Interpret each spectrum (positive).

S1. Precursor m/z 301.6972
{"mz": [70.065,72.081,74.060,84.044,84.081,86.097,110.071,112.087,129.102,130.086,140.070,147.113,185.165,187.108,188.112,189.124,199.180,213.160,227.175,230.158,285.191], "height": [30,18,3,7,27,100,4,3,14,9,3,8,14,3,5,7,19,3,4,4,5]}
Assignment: Fragments with one fitting formula: 86.097 C5H12N+, 84.081 C5H10N+, 84.044 C4H6NO+, 72.081 C4H10N+, 70.065 C4H8N+. Often a marker: 86.097 (leucine or isoleucine immonium), 84.081 (lysine or pipecolate immonium), 70.065 (proline immonium); isomers are possible. Formula: undetermined. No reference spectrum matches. RT = 1.3 min

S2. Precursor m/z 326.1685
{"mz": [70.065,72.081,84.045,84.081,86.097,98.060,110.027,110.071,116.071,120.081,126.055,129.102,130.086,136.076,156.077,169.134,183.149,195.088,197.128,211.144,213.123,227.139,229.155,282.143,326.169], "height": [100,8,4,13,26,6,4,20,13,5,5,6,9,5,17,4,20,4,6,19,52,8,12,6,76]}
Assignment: Main product ions: 213.123 C10H17N2O3+, 211.144 C11H19N2O2+, 183.149 C10H19N2O+, 110.071 C5H8N3+, 86.097 C5H12N+, 70.065 C4H8N+. C13H25N3NaO5+; most likely C13H25N3O5 as [M+Na]+. No structure assigned. RT = 1.3 min

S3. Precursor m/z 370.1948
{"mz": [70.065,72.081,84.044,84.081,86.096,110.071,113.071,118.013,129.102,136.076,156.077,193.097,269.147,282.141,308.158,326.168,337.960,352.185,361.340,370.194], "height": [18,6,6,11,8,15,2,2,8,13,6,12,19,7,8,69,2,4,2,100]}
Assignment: Best ion formula, uncertain: C15H29N3NaO6+. Another ion of the same compound would help confirm this. RT = 1.3 min

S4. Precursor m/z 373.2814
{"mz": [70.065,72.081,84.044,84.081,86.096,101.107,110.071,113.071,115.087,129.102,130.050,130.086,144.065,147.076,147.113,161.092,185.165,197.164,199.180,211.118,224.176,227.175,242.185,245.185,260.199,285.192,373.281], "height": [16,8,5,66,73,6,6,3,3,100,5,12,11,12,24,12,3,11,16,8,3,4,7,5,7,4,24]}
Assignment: Main product ions: 129.102 C6H13N2O+, 86.096 C5H12N+. Tentatively Lys-Ile-Leu, CCC(C)C(NC(=O)C(N)CCCCN)C(=O)NC(CC(C)C)C(=O)O or a related isomer (C18H36N4O4, [M+H]+). Class: Polypeptides. RT = 1.3 min

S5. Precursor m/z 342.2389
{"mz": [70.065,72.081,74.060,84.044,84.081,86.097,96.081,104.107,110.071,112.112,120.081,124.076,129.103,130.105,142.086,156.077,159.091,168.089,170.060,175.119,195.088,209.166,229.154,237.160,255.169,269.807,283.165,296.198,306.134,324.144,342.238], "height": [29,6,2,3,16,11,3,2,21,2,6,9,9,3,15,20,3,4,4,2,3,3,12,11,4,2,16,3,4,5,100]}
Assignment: Neutral losses: C3H9N to 283.165. Main product ions: 156.077 C6H10N3O2+, 110.071 C5H8N3+, 70.065 C4H8N+. Best ion formula, uncertain: C17H32N3O4+. RT = 1.3 min

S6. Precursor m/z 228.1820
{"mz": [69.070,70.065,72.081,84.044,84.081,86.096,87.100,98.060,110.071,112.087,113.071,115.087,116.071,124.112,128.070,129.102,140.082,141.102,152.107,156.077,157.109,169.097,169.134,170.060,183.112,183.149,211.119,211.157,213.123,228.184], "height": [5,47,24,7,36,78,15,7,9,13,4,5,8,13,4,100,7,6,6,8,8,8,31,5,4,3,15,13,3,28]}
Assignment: Best ion formula, uncertain: C10H22N5O+. This spectrum alone may not be enough to confirm it. RT = 1.3 min.
Ranked candidates for C10H21N5O [M+H]+: N=C(N)NCCCCNC(=O)C1CCCN1 (in silico), p=0.11; other, p=0.89

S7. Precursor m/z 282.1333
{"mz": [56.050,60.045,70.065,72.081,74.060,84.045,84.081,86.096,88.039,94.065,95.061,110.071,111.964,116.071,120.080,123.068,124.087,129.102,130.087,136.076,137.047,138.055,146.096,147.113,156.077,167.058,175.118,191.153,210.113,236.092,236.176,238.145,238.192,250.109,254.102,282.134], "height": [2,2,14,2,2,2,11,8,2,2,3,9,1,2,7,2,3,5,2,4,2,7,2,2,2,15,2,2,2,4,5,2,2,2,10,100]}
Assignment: Neutral losses: C2H4 to 254.102, C2H6O to 236.092, C6H10O4 to 136.076, C6H10O5 to 120.080. Best ion formula, uncertain: C14H20NO5+. A better scan would help confirm this. RT = 1.3 min

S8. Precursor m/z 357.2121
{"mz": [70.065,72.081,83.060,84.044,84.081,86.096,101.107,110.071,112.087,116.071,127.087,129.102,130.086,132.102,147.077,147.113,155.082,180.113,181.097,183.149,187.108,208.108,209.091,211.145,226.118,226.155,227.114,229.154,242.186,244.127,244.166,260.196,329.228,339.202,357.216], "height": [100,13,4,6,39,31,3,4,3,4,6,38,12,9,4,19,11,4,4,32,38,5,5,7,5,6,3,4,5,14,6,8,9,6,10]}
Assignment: Main product ions: 84.081 C5H10N+, 70.065 C4H8N+. Best ion formula, uncertain: C16H29N4O5+. RT = 1.3 min

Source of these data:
Source given for the study: environmental samples
Mass spectrometer: Q Exactive
Run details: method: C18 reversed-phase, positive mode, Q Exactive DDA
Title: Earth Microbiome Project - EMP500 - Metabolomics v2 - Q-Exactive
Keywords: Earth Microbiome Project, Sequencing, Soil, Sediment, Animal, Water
